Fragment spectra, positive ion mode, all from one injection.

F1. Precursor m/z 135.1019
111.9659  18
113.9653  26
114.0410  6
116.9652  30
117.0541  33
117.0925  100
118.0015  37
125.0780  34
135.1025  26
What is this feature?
Ion C6H15O3+, likely [M+H]+ of C6H14O3; structure open. Much of the strong signal is not assigned to this ion. Elutes at 179 s.

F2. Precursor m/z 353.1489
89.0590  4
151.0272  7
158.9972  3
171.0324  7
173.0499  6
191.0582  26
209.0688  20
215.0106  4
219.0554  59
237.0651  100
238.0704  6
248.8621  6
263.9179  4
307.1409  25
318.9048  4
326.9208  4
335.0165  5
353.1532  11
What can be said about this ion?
Ion formula probably C20H21N2O4+. Confidence 0.71. Elutes at 236 s.
Assigned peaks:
- 237.0651: C14H9N2O2+
- 307.1409: C19H19N2O2+ loss of CH2O2
- 353.1532: C20H21N2O4+ precursor

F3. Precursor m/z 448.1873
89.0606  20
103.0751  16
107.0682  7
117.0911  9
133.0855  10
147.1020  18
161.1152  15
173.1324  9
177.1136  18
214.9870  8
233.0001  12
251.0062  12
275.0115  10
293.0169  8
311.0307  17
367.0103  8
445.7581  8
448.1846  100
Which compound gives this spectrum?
Fragments with one fitting formula: 89.0606 C4H9O2+. Commonly read as 89.0606 (polyethylene glycol unit), though other structures fit. No formula scored well. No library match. Elutes at 255 s.

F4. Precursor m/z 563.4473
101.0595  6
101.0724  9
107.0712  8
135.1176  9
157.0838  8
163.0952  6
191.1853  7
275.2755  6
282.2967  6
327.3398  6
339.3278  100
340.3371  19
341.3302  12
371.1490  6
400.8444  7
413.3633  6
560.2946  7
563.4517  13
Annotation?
Fragments with one fitting formula: 135.1176 C10H15+, 101.0724 C4H9N2O+. No formula scored well. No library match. Elutes at 506 s.

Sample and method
Acquired on: maXis
Study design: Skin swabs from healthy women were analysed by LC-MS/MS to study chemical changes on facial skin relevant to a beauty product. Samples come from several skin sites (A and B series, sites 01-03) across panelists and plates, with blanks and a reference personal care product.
Method: C18 reverse phase, ESI positive, maXis
Extract: ethanol-water 1:1
Run type: standard
Data set: Shiseido skin samples
Accession: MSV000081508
